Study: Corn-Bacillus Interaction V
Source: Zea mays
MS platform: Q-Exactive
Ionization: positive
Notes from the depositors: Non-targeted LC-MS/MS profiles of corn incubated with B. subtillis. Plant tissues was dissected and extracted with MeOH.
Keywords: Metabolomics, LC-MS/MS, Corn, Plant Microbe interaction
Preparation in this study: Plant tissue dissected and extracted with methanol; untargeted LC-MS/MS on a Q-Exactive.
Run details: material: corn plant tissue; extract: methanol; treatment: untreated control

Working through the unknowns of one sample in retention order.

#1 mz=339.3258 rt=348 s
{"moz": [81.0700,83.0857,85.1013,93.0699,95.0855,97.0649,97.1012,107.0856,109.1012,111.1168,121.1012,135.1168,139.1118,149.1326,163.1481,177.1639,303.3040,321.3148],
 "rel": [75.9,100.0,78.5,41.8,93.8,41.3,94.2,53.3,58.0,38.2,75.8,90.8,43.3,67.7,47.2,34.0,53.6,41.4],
 "label": ["C6H9+","C6H11+","C6H13+","C7H9+","C7H11+","C6H9O+","C7H13+","C8H11+","C8H13+","C8H15+","C9H13+","C10H15+","C9H15O+","C11H17+","C12H19+","C13H21+","C22H39+ loss of 2 H2O","C22H41O+ loss of H2O"]}
Annotation: Tentatively the lipid FA 18:1 ester of butanol (C22H42O2, [M+H]+). Confidence 0.65.

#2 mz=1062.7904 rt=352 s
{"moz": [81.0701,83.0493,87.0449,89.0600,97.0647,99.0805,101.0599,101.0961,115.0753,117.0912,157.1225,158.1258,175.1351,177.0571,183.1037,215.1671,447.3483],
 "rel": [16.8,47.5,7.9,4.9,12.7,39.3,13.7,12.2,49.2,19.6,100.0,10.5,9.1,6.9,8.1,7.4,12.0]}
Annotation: Low-mass fragments fit 157.1225 C9H17O2+, 117.0912 C6H13O2+, 101.0961 C6H13O+, 101.0599 C5H9O2+, 99.0805 C6H11O+, 87.0449 C4H7O2+, 83.0493 C5H7O+, 81.0701 C6H9+. Formula: undetermined. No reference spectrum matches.

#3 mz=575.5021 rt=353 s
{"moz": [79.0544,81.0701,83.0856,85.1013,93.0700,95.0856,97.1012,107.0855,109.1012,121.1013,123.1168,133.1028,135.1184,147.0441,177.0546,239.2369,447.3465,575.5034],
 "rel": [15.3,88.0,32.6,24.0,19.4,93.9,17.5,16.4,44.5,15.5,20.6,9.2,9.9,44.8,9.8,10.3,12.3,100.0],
 "label": ["C6H7+","C6H9+","C6H11+","C6H13+","C7H9+","C7H11+","C7H13+","C8H11+","C8H13+","C9H13+","C9H15+","","","C9H7O2+","C10H9O3+","C16H31O+","C28H47O4+","C37H67O4+ (precursor)"]}
Annotation: Ion formula probably C37H67O4+. The call may need more than this one scan. Confidence 0.60.

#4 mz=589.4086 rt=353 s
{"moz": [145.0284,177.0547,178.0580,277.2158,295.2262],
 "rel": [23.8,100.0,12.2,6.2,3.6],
 "label": ["C9H5O2+","C10H9O3+","","C18H29O2+",""]}
Annotation: Ion formula probably C35H57O7+. Confidence 0.80.

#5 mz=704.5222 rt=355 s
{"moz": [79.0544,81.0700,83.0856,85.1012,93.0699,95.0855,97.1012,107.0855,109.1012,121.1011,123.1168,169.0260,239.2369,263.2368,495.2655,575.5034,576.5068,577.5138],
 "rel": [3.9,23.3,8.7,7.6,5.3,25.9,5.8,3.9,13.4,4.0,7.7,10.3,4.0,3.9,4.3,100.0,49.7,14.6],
 "label": ["","C6H9+","C6H11+","C6H13+","C7H9+","C7H11+","C7H13+","","C8H13+","","C9H15+","C4H10O5P+","C16H31O+","","","C37H67O4+","",""]}
Annotation: Ion C38H75NO8P+, likely [M+NH4]+ of C38H71O8P; structure open. Class: Glycerophospholipids. Confidence 0.97.
Structure candidates for C38H71O8P [M+NH4]+, most likely first: CCCCCC=CCC=CCCCCCCCC(=O)OC(COC(=O)CCCCCCCCCCCCCCC)COP(=O)(O)OC 0.30; CCCCCC=CCC=CCCCCCCCC(=O)OCC(COP(=O)(O)OC)OC(=O)CCCCCCCCCCCCCCC (in silico) 0.04; none of these 0.66

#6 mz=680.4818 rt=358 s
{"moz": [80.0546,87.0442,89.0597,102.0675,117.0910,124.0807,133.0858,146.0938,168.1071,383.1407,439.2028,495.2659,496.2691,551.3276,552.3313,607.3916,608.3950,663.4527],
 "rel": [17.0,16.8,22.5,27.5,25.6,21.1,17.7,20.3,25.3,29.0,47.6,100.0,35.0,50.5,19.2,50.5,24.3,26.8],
 "label": ["","","","","","","","","","C22H24O4P+","C26H32O4P+","C30H40O4P+","","C34H48O4P+","","C38H56O4P+ loss of C4H11N","","C42H64O4P+ loss of NH3"]}
Annotation: Tentatively Tris(2,4-di-tert-butylphenyl)phosphate, CC(C)(C)c1ccc(OP(=O)(Oc2ccc(C(C)(C)C)cc2C(C)(C)C)Oc2ccc(C(C)(C)C)cc2C(C)(C)C)c(C(C)(C)C)c1 (C42H63O4P, [M+NH4]+). Confidence 0.52.
Structure candidates for C42H63O4P [M+NH4]+, most likely first: Tris(2,4-di-tert-butylphenyl)phosphate, CC(C)(C)c1ccc(OP(=O)(Oc2ccc(C(C)(C)C)cc2C(C)(C)C)Oc2ccc(C(C)(C)C)cc2C(C)(C)C)c(C(C)(C)C)c1 0.52; none of these 0.48

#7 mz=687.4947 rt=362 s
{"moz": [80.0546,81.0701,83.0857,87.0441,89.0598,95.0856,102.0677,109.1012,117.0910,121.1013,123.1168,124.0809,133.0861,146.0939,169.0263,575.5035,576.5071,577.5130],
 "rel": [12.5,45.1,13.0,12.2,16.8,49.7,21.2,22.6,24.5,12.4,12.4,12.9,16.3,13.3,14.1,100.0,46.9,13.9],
 "label": ["","C6H9+","C6H11+","C4H7O2+","","C7H11+","","C8H13+","C6H13O2+","C9H13+","C9H15+","","","","C4H10O5P+","C37H67O4+","",""]}
Annotation: Ion C38H72O8P+, likely [M+H]+ of C38H71O8P; structure open. Confidence 0.85.
Structure candidates for C38H71O8P [M+H]+, most likely first: CCCCCC=CCC=CCCCCCCCC(=O)OC(COC(=O)CCCCCCCCCCCCCCC)COP(=O)(O)OC 0.21; CCCCCCCC=CCCCCCCCC(=O)OCC(COP(=O)(O)OC)OC(=O)CCCCCCCC=CCCCCCCC 0.05; none of these 0.74

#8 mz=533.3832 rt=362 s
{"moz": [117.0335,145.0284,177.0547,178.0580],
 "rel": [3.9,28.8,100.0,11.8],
 "label": ["","C9H5O2+","C10H9O3+",""]}
Annotation: [M+H]+ of C32H52O6; probably COc1cc(C=CC(=O)OCCCCCCCCCCCCCCCCCCCCCC(=O)O)ccc1O or a near isomer. Class: Cinnamic acids and derivatives. Confidence 0.71.
Structure candidates for C32H52O6 [M+H]+, most likely first: COc1cc(C=CC(=O)OCCCCCCCCCCCCCCCCCCCCCC(=O)O)ccc1O 0.71; none of these 0.29

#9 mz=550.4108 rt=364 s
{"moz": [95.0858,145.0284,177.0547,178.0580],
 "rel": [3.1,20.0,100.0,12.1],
 "label": ["","C9H5O2+","C10H9O3+",""]}
Annotation: [M+NH4]+ of C32H52O6; a weak lead is COc1cc(C=CC(=O)OCCCCCCCCCCCCCCCCCCCCCC(=O)O)ccc1O or something close to it. Class: Cinnamic acids and derivatives. Confidence 0.51.
Structure candidates for C32H52O6 [M+NH4]+, most likely first: COc1cc(C=CC(=O)OCCCCCCCCCCCCCCCCCCCCCC(=O)O)ccc1O 0.39; COC(=O)CCCCCCCCCCCCCCCCCCCCOC(=O)C=Cc1ccc(O)c(OC)c1 (in silico) 0.04; none of these 0.57

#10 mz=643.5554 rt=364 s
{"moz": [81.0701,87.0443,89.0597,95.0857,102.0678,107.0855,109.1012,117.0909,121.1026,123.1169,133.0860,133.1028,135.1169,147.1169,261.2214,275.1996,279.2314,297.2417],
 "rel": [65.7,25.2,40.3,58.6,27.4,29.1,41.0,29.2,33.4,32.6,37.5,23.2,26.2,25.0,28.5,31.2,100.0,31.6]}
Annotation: Low-mass fragments fit 147.1169 C11H15+, 135.1169 C10H15+, 133.0860 C6H13O3+, 123.1169 C9H15+, 109.1012 C8H13+, 107.0855 C8H11+, 95.0857 C7H11+, 89.0597 C4H9O2+, 87.0443 C4H7O2+, 81.0701 C6H9+. Formula: undetermined. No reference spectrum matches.

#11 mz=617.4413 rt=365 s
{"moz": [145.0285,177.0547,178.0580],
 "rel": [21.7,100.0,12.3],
 "label": ["C9H5O2+","C10H9O3+",""]}
Annotation: [M+H]+ of C37H60O7; a weak lead is COc1cc(C=CC(=O)OCC2COC(=O)CCCCCCCCCCCCCCCCCCCCCCCO2)ccc1O or something close to it. Confidence 0.51.
Structure candidates, most likely first: COc1cc(C=CC(=O)OCC2COC(=O)CCCCCCCCCCCCCCCCCCCCCCCO2)ccc1O as [M+H]+ 0.32; COc1cc(C=CC(=O)OCCCCCCCCCCCCCCCCCCCCCCCC(=O)OCC(O)CO)ccc1O as [M+H-H2O]+ 0.09; none of these 0.59

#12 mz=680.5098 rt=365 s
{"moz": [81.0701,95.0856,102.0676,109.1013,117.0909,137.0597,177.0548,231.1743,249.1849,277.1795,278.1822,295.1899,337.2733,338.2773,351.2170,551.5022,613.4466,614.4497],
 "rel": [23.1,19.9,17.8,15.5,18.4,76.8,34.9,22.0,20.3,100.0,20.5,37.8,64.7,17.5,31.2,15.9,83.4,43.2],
 "label": ["C6H9+","C7H11+","","C8H13+","C6H13O2+","C8H9O2+","C10H9O3+","C16H23O+","C16H25O2+","C17H25O3+","","C17H27O4+","C21H37O3+","","C20H31O5+","C35H67O4+","C38H61O6+ loss of CH9NO2",""]}
Annotation: Ion C39H70NO8+, likely [M+NH4]+ of C39H66O8; structure open. Confidence 0.73.

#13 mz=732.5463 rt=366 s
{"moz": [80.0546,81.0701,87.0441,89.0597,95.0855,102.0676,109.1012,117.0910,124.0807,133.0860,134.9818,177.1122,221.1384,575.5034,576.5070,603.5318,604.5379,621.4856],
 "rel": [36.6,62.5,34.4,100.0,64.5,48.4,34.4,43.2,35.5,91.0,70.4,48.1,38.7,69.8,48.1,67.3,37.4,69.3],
 "label": ["","C6H9+","C4H7O2+","C4H9O2+","C7H11+","","C8H13+","C6H13O2+","","C6H13O3+","","C8H17O4+","C10H21O5+","","","","",""]}
Annotation: Ion C36H78NO13+, likely [M+NH4]+ of C36H74O13; structure open. Confidence 0.75.
Structure candidates for C36H74O13 [M+NH4]+, most likely first: CCCCCCCCCCCCOCCOCCOCCOCCOCCOCCOCCOCCOCCOCCOCCOCCO 0.38; CCCCCCCCCCCCC(O)COCCOCCOCCOCCOCCOCCOCCOCCOCCOCCOCCO 0.05; CCCCCCOCCOCCOCCOCCOCCOCCOCCOCCOCCOCCOCCOCCOCCCCCC 0.04; CCCCCCCOCCOCCOCCOCCOCCOCCOCCOCCOCCOCCOCCOCCOCCCCC 0.04; CCCCCCCOCCOCCOCCOCCOCCOCCOCCOCCOCCOCCOCCOCCOCC(C)CC 0.04; none of these 0.45

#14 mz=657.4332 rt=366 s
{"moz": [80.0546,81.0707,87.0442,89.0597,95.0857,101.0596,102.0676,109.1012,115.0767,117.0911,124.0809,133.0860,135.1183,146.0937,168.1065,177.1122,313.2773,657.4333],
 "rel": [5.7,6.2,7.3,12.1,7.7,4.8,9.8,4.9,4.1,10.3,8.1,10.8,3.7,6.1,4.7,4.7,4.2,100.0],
 "label": ["","C6H9+","C4H7O2+","","C7H11+","C5H9O2+","","C8H13+","","C6H13O2+","","","","","","","","C37H62NaO8+ (precursor)"]}
Annotation: [M+Na]+ of C37H62O8; a weak lead is COc1cc(C=CC(=O)OCCCCCCCCCCCCCCCCCCCCCCCC(=O)OCC(O)CO)ccc1O or something close to it. Another ion of the same compound would help confirm this. Confidence 0.50.

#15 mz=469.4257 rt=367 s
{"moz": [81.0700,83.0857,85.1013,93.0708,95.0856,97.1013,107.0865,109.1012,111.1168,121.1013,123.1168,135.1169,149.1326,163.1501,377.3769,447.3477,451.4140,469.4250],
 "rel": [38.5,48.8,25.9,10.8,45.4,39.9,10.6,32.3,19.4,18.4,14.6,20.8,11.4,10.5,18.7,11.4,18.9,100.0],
 "label": ["C6H9+","C6H11+","C6H13+","C7H9+","C7H11+","C7H13+","C8H11+","C8H13+","C8H15+","C9H13+","C9H15+","C10H15+","C11H17+","","C26H49O+ loss of C3H8O3","","C29H55O3+ loss of H2O","C29H57O4+ (precursor)"]}
Annotation: Tentatively the lipid MG 26:1 (C29H56O4, [M+H]+). Confidence 0.52.

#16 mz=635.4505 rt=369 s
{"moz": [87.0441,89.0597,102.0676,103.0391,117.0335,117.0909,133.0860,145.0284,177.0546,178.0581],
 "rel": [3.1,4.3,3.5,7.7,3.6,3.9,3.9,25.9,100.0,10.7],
 "label": ["","","","C4H7O3+","","","","C9H5O2+","C10H9O3+",""]}
Annotation: [M+H]+ of C37H62O8; a weak lead is COc1cc(C=CC(=O)OCCCCCCCCCCCCCCCCCCCCCCCC(=O)OCC(O)CO)ccc1O or something close to it. Class: Cinnamic acids and derivatives. Confidence 0.52.
Structure candidates for C37H62O8 [M+H]+, most likely first: COc1cc(C=CC(=O)OCCCCCCCCCCCCCCCCCCCCCCCC(=O)OCC(O)CO)ccc1O 0.24; COc1cc(C=CC(=O)OCC(O)COC(=O)CCCCCCCCCCCCCCCCCCCCCCCO)ccc1O (in silico) 0.03; none of these 0.73

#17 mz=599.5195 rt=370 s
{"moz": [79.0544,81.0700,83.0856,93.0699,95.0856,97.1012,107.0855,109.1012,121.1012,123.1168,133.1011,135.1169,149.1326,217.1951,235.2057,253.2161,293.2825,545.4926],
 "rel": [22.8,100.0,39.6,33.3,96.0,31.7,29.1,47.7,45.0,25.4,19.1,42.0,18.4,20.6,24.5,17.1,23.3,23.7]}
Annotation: Low-mass fragments fit 149.1326 C11H17+, 135.1169 C10H15+, 133.1011 C10H13+, 123.1168 C9H15+, 121.1012 C9H13+, 109.1012 C8H13+, 107.0855 C8H11+, 97.1012 C7H13+, 95.0856 C7H11+, 93.0699 C7H9+, 83.0856 C6H11+, 81.0700 C6H9+, 79.0544 C6H7+. Formula: undetermined. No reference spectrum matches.

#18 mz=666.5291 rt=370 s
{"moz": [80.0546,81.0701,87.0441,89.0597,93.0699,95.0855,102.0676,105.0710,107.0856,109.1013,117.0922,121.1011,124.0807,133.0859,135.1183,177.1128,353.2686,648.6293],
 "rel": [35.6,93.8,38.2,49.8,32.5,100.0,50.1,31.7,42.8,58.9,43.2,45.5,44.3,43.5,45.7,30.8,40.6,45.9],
 "label": ["","C6H9+","C4H7O2+","","C7H9+","C7H11+","","","C8H11+","C8H13+","","C9H13+","","","","","C21H37O4+",""]}
Annotation: Ion formula probably C39H72NO7+. Another ion of the same compound would help confirm this. Confidence 0.64.

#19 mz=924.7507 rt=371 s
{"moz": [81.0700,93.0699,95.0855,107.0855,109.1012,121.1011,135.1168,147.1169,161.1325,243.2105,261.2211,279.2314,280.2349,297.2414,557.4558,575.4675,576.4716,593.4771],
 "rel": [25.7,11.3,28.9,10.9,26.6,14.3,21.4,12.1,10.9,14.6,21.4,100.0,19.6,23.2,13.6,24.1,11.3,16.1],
 "label": ["C6H9+","C7H9+","C7H11+","C8H11+","C8H13+","C9H13+","C10H15+","C11H15+","C12H17+","C18H27+","C18H29O+","C18H31O2+","","C18H33O3+","","C36H63O5+","","C36H65O6+"]}
Annotation: Ion formula probably C54H102NO10+.

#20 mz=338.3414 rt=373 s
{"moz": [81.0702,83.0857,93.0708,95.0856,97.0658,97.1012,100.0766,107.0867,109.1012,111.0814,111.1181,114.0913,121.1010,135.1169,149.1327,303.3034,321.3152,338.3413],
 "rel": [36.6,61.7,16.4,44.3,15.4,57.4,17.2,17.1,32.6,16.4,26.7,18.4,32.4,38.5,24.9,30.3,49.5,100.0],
 "label": ["C6H9+","C6H11+","C7H9+","C7H11+","C6H9O+","C7H13+","C5H10NO+","","C8H13+","C7H11O+","","C6H12NO+","C9H13+","C10H15+","C11H17+","C22H39+ loss of H2O + NH3","C22H41O+ loss of NH3","C22H44NO+ (precursor)"]}
Annotation: Ion C22H44NO+, likely [M+H]+ of C22H43NO; structure open. Confidence 0.97.

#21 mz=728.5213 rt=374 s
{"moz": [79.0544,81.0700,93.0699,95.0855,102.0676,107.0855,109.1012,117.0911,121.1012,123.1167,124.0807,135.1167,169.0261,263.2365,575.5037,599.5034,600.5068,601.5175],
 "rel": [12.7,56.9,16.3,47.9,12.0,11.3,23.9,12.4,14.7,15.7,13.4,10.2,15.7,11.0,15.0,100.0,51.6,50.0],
 "label": ["C6H7+","C6H9+","C7H9+","C7H11+","","C8H11+","C8H13+","C6H13O2+","C9H13+","C9H15+","","C10H15+","C4H10O5P+","C18H31O+","C37H67O4+","C39H67O4+","","C39H69O4+"]}
Annotation: Ion formula probably C40H75NO8P+. Confidence 0.79.

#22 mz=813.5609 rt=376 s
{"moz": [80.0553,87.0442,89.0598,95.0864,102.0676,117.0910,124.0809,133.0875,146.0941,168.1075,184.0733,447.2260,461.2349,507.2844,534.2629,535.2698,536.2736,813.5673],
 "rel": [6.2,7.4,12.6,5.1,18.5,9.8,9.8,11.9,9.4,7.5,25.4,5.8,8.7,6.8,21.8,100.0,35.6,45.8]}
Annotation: Low-mass fragments fit 95.0864 C7H11+, 89.0598 C4H9O2+, 87.0442 C4H7O2+. Formula: undetermined. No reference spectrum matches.

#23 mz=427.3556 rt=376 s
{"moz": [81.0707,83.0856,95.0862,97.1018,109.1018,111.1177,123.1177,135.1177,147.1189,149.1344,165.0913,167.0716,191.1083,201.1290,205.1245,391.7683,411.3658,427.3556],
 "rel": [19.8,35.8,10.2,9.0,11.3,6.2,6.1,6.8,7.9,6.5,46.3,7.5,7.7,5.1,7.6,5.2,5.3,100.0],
 "label": ["C6H9+","C6H11+","C7H11+","C7H13+","C8H13+","C8H15+","C9H15+","C10H15+","","","C10H13O2+","","","","","","","C29H47O2+ (precursor)"]}
Annotation: Ion C29H47O2+, likely [M+H]+ of C29H46O2; structure open. Confidence 0.75.
Structure candidates for C29H46O2 [M+H]+, most likely first: CC(C)=CCCC(C)=CCCC(C)CCCC1(C)CCc2c(C)c(O)c(C)c(C)c2O1 0.32; none of these 0.68

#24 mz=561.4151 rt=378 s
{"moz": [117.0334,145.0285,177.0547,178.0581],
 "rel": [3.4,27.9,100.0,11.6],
 "label": ["","C9H5O2+","C10H9O3+",""]}
Annotation: Ion formula probably C34H57O6+. Class: Cinnamic acids and derivatives. Confidence 0.87.

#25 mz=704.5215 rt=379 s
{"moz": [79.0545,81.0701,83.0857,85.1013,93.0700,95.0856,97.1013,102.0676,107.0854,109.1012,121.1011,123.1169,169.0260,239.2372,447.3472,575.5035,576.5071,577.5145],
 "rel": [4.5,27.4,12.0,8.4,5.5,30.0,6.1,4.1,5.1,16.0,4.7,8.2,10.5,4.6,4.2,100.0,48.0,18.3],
 "label": ["C6H7+","C6H9+","C6H11+","C6H13+","C7H9+","C7H11+","C7H13+","","C8H11+","C8H13+","C9H13+","C9H15+","C4H10O5P+","C16H31O+","","C37H67O4+","",""]}
Annotation: [M+NH4]+ of C38H71O8P; a weak lead is CCCCCC=CCC=CCCCCCCCC(=O)OC(COC(=O)CCCCCCCCCCCCCCC)COP(=O)(O)OC or something close to it. Confidence 0.53.
Structure candidates for C38H71O8P [M+NH4]+, most likely first: CCCCCC=CCC=CCCCCCCCC(=O)OC(COC(=O)CCCCCCCCCCCCCCC)COP(=O)(O)OC 0.53; CCCCCC=CCC=CCCCCCCCC(=O)OCC(COP(=O)(O)OC)OC(=O)CCCCCCCCCCCCCCC (in silico) 0.04; CCCCCC=CCCCCCCCC(=O)OCC(COP(=O)(O)OC)OC(=O)CCCCCCCC=CCCCCCCCCC 0.03; none of these 0.40
